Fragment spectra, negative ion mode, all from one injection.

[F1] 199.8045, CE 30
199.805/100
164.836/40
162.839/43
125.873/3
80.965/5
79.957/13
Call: Reads as inorganic or metal-containing ion. Eluted at 233 s.

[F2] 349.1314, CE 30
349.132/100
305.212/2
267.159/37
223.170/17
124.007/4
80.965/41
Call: Formula candidates: C15H25O7S-, score 0.67. The first would be C15H26O7S as [M-H]-. Under C15H25O7S-: fragment formulas: 267.159 C15H23O4-, 223.170 C14H23O2-, 80.965 HO3S-. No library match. Eluted at 233 s.

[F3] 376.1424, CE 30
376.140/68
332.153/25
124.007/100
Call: Precursor loses CO2 to 332.153. Formula candidates: C16H26NO7S-, score 0.87. The first would be C16H27NO7S as [M-H]-. Under C16H26NO7S-: main product ions: 332.153 C15H26NO5S-, 124.007 C2H6NO3S-. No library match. Eluted at 233 s.

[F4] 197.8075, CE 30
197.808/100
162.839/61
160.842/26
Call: Reads as inorganic or metal-containing ion. This scan alone may not settle the call. Eluted at 234 s.

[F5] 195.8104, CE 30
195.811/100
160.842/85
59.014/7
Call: Reads as inorganic or metal-containing ion. This scan alone may not settle the call. Eluted at 234 s.

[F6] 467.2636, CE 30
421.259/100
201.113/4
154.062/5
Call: Tentative composition C25H39O8-. Another ion of the same compound would help confirm this. Eluted at 234 s.
Peak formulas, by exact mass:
m/z 421.259 C24H37O6- (loss of CH2O2)
m/z 201.113 C10H17O4-

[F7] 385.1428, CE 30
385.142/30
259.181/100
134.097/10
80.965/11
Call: Formula candidates: C17H25N2O6S-, score 0.63. The first would be C17H26N2O6S as [M-H]-. Under C17H25N2O6S-: assigned ions: 259.181 C16H23N2O-, 134.097 C9H12N-, 80.965 HO3S-. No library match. Eluted at 234 s.

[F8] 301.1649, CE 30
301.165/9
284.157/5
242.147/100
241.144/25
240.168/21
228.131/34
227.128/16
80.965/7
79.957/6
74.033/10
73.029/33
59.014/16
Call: Composition C15H25O6-; not identified further. This scan alone may not settle the call. Some main peaks are unassigned, so the spectrum may be mixed. Eluted at 235 s.

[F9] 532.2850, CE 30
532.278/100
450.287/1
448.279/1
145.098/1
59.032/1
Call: Tentative composition C26H44NO8S-. What was isolated is the M+2 isotope of that ion. Eluted at 235 s.

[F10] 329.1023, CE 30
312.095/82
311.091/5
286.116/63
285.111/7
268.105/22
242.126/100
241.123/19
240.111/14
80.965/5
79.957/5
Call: Composition C18H17O6-; not identified further. This scan alone may not settle the call. Some main peaks are unassigned, so the spectrum may be mixed. Eluted at 235 s.

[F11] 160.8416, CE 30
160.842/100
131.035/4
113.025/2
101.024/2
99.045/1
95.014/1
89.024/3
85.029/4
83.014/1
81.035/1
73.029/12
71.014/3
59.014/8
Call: No confident formula. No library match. Eluted at 235 s.

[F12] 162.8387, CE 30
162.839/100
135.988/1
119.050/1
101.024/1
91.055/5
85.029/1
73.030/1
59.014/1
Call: No confident formula. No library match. Eluted at 235 s.

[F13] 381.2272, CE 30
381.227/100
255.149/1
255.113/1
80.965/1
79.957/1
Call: Tentative composition C21H33O6-. Another ion of the same compound would help confirm this. Eluted at 235 s.

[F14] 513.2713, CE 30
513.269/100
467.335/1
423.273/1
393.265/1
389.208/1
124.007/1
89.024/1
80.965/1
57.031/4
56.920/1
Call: Tentative composition C26H41O10-. Another ion of the same compound would help confirm this. Eluted at 236 s.

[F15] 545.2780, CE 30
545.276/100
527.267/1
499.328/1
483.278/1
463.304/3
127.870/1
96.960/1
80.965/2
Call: Precursor loses H2O to 527.267. Formula candidates: C27H45O9S-, score 0.86. Under C27H45O9S-: fragments: 527.267 C27H43O8S-, 483.278 C26H43O6S-, 463.304 C27H43O6-, 96.960 HO4S-, 80.965 HO3S-. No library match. Eluted at 236 s.

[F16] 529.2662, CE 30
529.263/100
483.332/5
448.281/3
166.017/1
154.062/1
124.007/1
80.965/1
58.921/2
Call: Tentative composition C26H41O11-. Another ion of the same compound would help confirm this. Eluted at 237 s.

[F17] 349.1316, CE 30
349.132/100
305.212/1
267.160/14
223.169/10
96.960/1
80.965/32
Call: Formula candidates: C15H25O7S-, score 0.89. The first would be C15H26O7S as [M-H]-. Under C15H25O7S-: fragment formulas: 267.160 C15H23O4-, 223.169 C14H23O2-, 96.960 HO4S-, 80.965 HO3S-. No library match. Eluted at 237 s.

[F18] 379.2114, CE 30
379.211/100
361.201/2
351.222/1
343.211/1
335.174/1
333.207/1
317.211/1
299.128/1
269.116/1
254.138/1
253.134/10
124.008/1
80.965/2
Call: Tentative composition C21H31O6-. This scan alone may not settle the call. Eluted at 237 s.

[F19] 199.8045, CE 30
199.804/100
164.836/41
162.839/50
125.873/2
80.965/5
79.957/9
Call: Reads as inorganic or metal-containing ion. Eluted at 237 s.

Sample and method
Source: Mus musculus
MS platform: Thermo Orbitrap Exploris 120
Preparation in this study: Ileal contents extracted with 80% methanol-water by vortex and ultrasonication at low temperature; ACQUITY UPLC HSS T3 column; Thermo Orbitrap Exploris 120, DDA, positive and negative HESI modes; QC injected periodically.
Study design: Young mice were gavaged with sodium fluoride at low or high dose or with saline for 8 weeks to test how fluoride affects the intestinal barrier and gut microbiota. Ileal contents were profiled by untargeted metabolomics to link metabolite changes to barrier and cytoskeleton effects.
Material: ileal contents
Extract: 80% methanol-water
Time: 8 weeks
Strain: C57BL/6J
Treatment: sodium fluoride (gavage)
Dose: 12 mg/kg
Study: High fluoride exposure disrupts the intestinal microbiota and induces intestinal barrier damage
